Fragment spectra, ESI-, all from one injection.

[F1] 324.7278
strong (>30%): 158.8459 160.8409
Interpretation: Reads as inorganic or metal-containing ion. This scan alone may not settle the call. RT 4.8 min.

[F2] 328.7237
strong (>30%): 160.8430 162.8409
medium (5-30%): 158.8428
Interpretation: Reads as inorganic or metal-containing ion. This scan alone may not settle the call. RT 4.8 min.

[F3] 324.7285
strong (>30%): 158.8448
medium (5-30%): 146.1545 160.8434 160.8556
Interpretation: Reads as inorganic or metal-containing ion. This scan alone may not settle the call. RT 4.8 min.

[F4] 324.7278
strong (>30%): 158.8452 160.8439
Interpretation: Reads as inorganic or metal-containing ion. This scan alone may not settle the call. RT 4.9 min.

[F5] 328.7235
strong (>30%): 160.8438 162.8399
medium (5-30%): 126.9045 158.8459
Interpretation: Reads as inorganic or metal-containing ion. This scan alone may not settle the call. RT 4.9 min.

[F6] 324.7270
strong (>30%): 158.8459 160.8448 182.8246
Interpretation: Reads as inorganic or metal-containing ion. This scan alone may not settle the call. RT 4.9 min.

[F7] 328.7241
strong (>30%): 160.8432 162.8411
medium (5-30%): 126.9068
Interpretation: Reads as inorganic or metal-containing ion. RT 4.9 min.

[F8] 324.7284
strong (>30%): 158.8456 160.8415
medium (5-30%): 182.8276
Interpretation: Reads as inorganic or metal-containing ion. This scan alone may not settle the call. RT 4.9 min.

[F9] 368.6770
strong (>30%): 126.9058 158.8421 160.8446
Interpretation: Reads as inorganic or metal-containing ion. This scan alone may not settle the call. RT 4.9 min.

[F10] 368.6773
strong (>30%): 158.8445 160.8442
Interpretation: Reads as inorganic or metal-containing ion. This scan alone may not settle the call. RT 5.0 min.

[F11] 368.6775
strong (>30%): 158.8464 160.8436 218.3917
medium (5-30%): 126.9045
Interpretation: Reads as inorganic or metal-containing ion. This scan alone may not settle the call. RT 5.0 min.

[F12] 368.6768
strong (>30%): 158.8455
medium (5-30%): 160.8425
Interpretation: Reads as inorganic or metal-containing ion. This scan alone may not settle the call. RT 5.1 min.

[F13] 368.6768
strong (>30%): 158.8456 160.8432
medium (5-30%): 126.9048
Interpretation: Reads as inorganic or metal-containing ion. This scan alone may not settle the call. RT 5.1 min.

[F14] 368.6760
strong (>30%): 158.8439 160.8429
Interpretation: Reads as inorganic or metal-containing ion. This scan alone may not settle the call. RT 5.1 min.

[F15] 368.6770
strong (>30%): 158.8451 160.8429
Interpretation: Reads as inorganic or metal-containing ion. This scan alone may not settle the call. RT 5.2 min.

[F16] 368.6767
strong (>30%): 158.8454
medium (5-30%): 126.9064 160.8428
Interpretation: Reads as inorganic or metal-containing ion. This scan alone may not settle the call. RT 5.2 min.

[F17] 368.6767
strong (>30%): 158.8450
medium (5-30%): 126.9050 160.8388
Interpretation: Reads as inorganic or metal-containing ion. This scan alone may not settle the call. RT 5.2 min.

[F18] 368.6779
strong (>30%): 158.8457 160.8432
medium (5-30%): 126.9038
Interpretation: Reads as inorganic or metal-containing ion. This scan alone may not settle the call. RT 5.2 min.

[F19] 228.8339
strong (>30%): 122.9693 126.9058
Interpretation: Reads as inorganic or metal-containing ion. This scan alone may not settle the call. RT 5.3 min.

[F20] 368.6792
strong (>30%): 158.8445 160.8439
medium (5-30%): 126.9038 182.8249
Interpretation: Reads as inorganic or metal-containing ion. This scan alone may not settle the call. RT 5.3 min.

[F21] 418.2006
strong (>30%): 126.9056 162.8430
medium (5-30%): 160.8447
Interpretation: Ion formula C22H24N7O2-; adduct and structure open. This scan alone may not settle the call. Some main peaks are unassigned, so the spectrum may be mixed. RT 5.4 min.

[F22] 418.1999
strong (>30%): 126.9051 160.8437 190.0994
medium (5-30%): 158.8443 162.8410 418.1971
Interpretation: Ion formula C22H24N7O2-; adduct and structure open. This scan alone may not settle the call. Some main peaks are unassigned, so the spectrum may be mixed. RT 5.4 min.

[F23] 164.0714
strong (>30%): 121.0535 [C7H7NO-•]
medium (5-30%): 136.0736 164.0725 [C9H10NO2- (precursor)]
Interpretation: C9H10NO2-; most likely C9H11NO2 as [M-H]-. No structure assigned. RT 5.5 min.

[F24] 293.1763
strong (>30%): 220.1474 [C14H20O2-•] 221.1550 [C14H21O2- (loss of C3H4O2)] 236.1060 [C13H16O4-•]
medium (5-30%): 192.1155 222.1587 237.1123
weak (<5%): 193.1222
Interpretation: [M-H]- of C17H26O4; a weak lead is CC(C)(C)C1=CC(O)(CCC(=O)O)C=C(C(C)(C)C)C1=O or something close to it. RT 5.5 min.
Possible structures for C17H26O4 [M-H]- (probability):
  CC(C)(C)C1=CC(O)(CCC(=O)O)C=C(C(C)(C)C)C1=O (44%)
  2-(3,5-ditert-butyl-4-hydroxyphenoxy)propanoic acid, CC(Oc1cc(C(C)(C)C)c(O)c(C(C)(C)C)c1)C(=O)O (10%)
  other (46%)

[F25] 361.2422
strong (>30%): 155.1073 [C9H15O2-] 219.1072 297.2446 [C18H33O3- (loss of CH4OS)]
medium (5-30%): 126.9020 156.1101 171.1014 174.1021 189.1295 [C13H17O-] 204.0810 279.2329 [C18H31O2- (loss of CH6O2S)] 298.2426
Interpretation: Best ion formula, uncertain: C19H37O4S-. This scan alone may not settle the call. RT 6.1 min.

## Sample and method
Organism: Asparagopsis taxiformis
MS platform: Bruker timsTOF
Study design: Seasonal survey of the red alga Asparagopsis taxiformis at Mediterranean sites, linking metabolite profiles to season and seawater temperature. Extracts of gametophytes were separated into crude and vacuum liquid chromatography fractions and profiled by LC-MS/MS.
Material: gametophyte thalli
Time: Winter
Sampling year: 2022
Sample metadata: sample source: sample; site: Bat galim
Study: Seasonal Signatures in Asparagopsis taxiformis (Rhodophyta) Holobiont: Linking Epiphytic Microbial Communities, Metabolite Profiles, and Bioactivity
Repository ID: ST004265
